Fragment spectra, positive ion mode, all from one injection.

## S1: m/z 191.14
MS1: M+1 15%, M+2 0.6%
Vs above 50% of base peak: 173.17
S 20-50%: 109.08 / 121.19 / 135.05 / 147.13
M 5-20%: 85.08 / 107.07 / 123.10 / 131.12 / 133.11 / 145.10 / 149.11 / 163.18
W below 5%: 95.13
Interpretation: Ion formula probably C13H19O+. This spectrum alone may not be enough to confirm it. Observed at 1872 s. Collision energy 35.

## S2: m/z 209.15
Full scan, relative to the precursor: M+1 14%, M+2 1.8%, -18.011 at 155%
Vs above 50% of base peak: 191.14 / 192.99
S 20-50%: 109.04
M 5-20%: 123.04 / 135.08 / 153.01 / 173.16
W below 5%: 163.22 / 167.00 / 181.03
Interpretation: Ion formula probably C13H21O2+. This spectrum alone may not be enough to confirm it. Observed at 1873 s. Collision energy 35.

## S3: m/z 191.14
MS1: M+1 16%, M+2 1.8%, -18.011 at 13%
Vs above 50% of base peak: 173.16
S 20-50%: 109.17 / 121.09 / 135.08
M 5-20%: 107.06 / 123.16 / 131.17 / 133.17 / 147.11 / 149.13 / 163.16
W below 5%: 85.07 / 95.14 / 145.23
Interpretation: Ion formula probably C13H19O+. This spectrum alone may not be enough to confirm it. Observed at 1875 s. Collision energy 35.

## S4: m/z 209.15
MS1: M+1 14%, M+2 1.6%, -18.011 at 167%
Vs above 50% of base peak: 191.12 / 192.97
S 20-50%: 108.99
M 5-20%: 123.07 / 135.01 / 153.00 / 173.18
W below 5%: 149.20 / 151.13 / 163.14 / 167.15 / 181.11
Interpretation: Ion formula probably C13H21O2+. This spectrum alone may not be enough to confirm it. Observed at 1876 s. Collision energy 35.

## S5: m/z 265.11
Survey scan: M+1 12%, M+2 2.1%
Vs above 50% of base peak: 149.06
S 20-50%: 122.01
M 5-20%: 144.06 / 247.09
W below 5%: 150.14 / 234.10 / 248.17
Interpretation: [M]+ of C12H17N4OS; best candidate, uncertain: Thiamine, Cc1ncc(C[n+]2csc(CCO)c2C)c(N)n1. This spectrum alone may not be enough to confirm it. Observed at 1880 s. Collision energy 35.
Structure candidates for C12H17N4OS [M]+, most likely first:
  Thiamine, Cc1ncc(C[n+]2csc(CCO)c2C)c(N)n1, p=0.53
  something else, p=0.47

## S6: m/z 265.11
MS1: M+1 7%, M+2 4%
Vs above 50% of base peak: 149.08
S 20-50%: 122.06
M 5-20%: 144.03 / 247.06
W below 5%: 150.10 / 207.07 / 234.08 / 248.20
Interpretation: Ion formula probably C12H17N4OS+. This spectrum alone may not be enough to confirm it. Observed at 1883 s. Collision energy 35.

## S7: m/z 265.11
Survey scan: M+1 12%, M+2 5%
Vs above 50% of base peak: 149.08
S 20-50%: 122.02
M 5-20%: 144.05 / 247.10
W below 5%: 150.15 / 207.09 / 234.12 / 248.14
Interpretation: [M]+ of C12H17N4OS; best candidate, uncertain: Thiamine, Cc1ncc(C[n+]2csc(CCO)c2C)c(N)n1. This spectrum alone may not be enough to confirm it. Observed at 1885 s. Collision energy 35.
Structure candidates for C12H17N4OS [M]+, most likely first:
  Thiamine, Cc1ncc(C[n+]2csc(CCO)c2C)c(N)n1, p=0.52
  something else, p=0.48

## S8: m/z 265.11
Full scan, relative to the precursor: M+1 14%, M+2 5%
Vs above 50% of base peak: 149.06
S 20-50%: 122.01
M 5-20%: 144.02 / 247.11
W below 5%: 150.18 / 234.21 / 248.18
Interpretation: Ion formula probably C12H17N4OS+. This spectrum alone may not be enough to confirm it. Observed at 1887 s. Collision energy 35.

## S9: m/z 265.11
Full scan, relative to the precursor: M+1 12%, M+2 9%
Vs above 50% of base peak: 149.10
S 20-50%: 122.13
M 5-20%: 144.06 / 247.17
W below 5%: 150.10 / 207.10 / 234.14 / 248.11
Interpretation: Ion formula probably C12H17N4OS+. This spectrum alone may not be enough to confirm it. Observed at 1890 s. Collision energy 35.

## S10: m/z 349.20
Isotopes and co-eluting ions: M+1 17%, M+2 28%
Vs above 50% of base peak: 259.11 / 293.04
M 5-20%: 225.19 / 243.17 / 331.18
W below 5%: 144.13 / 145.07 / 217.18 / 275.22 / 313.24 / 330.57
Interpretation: Ion formula probably C20H29O5+. This spectrum alone may not be enough to confirm it. Observed at 1891 s. Collision energy 35.

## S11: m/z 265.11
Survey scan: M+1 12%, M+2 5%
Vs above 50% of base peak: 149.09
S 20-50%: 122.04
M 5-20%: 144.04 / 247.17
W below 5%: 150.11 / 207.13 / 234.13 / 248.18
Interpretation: [M]+ of C12H17N4OS; best candidate, uncertain: Thiamine, Cc1ncc(C[n+]2csc(CCO)c2C)c(N)n1. This spectrum alone may not be enough to confirm it. Observed at 1892 s. Collision energy 35.
Structure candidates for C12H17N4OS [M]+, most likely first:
  Thiamine, Cc1ncc(C[n+]2csc(CCO)c2C)c(N)n1, p=0.53
  something else, p=0.47

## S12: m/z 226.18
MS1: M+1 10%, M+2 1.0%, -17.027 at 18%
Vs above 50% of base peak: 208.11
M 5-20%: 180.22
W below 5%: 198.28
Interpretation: Ion formula probably C13H24NO2+. This ion alone may not settle the call. Observed at 1893 s. Collision energy 35.

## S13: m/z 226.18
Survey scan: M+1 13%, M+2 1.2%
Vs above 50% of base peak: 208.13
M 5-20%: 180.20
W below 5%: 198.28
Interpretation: Ion formula probably C13H24NO2+. This ion alone may not settle the call. Observed at 1897 s. Collision energy 35.

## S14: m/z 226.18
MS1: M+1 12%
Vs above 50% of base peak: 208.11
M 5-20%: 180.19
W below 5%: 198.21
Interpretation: Ion formula probably C13H24NO2+. This ion alone may not settle the call. Observed at 1899 s. Collision energy 35.

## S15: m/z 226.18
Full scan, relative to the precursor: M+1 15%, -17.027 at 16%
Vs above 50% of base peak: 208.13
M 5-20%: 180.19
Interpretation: Ion formula C13H24NO2+; adduct and structure open. This ion alone may not settle the call. Observed at 1902 s. Collision energy 35.

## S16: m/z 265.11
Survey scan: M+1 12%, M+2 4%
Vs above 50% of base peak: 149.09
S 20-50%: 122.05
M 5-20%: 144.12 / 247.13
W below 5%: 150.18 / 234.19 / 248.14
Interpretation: [M]+ of C12H17N4OS; best candidate, uncertain: Thiamine, Cc1ncc(C[n+]2csc(CCO)c2C)c(N)n1. This spectrum alone may not be enough to confirm it. Observed at 1905 s. Collision energy 35.
Structure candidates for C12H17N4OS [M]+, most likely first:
  Thiamine, Cc1ncc(C[n+]2csc(CCO)c2C)c(N)n1, p=0.52
  something else, p=0.48

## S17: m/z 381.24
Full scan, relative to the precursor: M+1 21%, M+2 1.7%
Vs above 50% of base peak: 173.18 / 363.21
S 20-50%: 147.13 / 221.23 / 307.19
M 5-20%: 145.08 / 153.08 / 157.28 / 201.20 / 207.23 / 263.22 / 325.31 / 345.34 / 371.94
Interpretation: Ion formula probably C25H33O3+. This spectrum alone may not be enough to confirm it. Observed at 1907 s. Collision energy 35.

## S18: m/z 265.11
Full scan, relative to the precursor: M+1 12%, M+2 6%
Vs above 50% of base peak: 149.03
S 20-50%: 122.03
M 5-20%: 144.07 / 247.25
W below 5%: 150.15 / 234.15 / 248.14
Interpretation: Ion formula probably C12H17N4OS+. This spectrum alone may not be enough to confirm it. Observed at 1909 s. Collision energy 35.

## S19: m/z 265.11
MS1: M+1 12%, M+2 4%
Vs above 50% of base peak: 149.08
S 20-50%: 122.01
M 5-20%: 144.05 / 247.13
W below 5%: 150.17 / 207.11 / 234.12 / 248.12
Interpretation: Ion formula probably C12H17N4OS+. This spectrum alone may not be enough to confirm it. Observed at 1911 s. Collision energy 35.

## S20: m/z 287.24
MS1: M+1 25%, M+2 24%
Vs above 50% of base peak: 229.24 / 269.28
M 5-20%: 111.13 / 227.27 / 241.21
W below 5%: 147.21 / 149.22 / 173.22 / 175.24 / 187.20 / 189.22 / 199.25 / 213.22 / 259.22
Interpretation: Ion formula probably C20H31O+. This spectrum alone may not be enough to confirm it. Observed at 1913 s. Collision energy 35.

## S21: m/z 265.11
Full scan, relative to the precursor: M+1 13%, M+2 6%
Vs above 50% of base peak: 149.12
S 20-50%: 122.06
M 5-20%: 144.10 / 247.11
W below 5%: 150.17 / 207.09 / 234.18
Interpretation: [M]+ of C12H17N4OS; best candidate, uncertain: Thiamine, Cc1ncc(C[n+]2csc(CCO)c2C)c(N)n1. This spectrum alone may not be enough to confirm it. Observed at 1913 s. Collision energy 35.
Structure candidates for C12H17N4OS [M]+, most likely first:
  Thiamine, Cc1ncc(C[n+]2csc(CCO)c2C)c(N)n1, p=0.51
  something else, p=0.49

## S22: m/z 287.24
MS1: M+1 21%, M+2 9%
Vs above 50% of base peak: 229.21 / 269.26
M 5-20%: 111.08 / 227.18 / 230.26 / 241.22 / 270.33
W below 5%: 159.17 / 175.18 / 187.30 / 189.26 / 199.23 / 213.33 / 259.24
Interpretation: Ion formula probably C20H31O+. This spectrum alone may not be enough to confirm it. Observed at 1915 s. Collision energy 35.

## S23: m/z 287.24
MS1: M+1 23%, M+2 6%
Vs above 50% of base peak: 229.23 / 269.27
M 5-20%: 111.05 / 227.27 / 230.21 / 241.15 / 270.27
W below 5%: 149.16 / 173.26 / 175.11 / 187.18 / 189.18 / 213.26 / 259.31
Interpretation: Ion formula probably C20H31O+. This spectrum alone may not be enough to confirm it. Observed at 1917 s. Collision energy 35.

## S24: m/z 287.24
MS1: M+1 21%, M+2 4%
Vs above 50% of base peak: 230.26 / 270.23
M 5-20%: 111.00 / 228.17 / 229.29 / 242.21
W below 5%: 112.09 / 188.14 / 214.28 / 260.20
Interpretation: Ion formula probably C20H31O+. This spectrum alone may not be enough to confirm it. Observed at 1921 s. Collision energy 35.

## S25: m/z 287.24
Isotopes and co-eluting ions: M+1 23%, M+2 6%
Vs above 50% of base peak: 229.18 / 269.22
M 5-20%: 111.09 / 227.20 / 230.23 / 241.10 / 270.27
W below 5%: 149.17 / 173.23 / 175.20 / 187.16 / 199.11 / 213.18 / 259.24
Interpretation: Ion formula probably C20H31O+. This spectrum alone may not be enough to confirm it. Observed at 1922 s. Collision energy 35.

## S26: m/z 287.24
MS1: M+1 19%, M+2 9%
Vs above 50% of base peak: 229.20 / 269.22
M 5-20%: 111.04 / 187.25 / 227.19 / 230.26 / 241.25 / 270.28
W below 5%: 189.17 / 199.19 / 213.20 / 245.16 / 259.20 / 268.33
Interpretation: Ion formula probably C20H31O+. This spectrum alone may not be enough to confirm it. Observed at 1924 s. Collision energy 35.

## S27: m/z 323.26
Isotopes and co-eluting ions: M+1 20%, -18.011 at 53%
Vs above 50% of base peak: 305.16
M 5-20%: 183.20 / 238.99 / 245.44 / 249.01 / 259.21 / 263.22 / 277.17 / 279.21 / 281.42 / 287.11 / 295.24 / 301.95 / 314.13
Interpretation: Ion formula probably C20H35O3+. This spectrum alone may not be enough to confirm it. Observed at 1925 s. Collision energy 35.

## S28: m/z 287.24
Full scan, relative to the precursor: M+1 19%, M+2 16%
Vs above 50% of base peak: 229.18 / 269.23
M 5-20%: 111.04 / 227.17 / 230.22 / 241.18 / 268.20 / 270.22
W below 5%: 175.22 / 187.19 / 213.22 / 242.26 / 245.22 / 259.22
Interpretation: Ion formula probably C20H31O+. This spectrum alone may not be enough to confirm it. Observed at 1926 s. Collision energy 35.

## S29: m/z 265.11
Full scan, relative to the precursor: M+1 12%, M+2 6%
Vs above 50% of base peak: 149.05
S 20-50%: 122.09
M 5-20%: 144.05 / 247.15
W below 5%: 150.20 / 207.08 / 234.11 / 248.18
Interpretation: [M]+ of C12H17N4OS; best candidate, uncertain: Thiamine, Cc1ncc(C[n+]2csc(CCO)c2C)c(N)n1. This spectrum alone may not be enough to confirm it. Observed at 1927 s. Collision energy 35.
Structure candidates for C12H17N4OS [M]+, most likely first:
  Thiamine, Cc1ncc(C[n+]2csc(CCO)c2C)c(N)n1, p=0.52
  something else, p=0.48

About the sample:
Listed for the study as a whole: Physcomitrium patens, blank sample
Mass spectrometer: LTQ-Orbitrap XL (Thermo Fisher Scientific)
Sample metadata: tissue: gametophore; treatment: 15N treatment; strain: Gransden; organism: Physcomitrium patens
Data set: Physcomitrella patens metabolite analysis using stable isotopes
Repository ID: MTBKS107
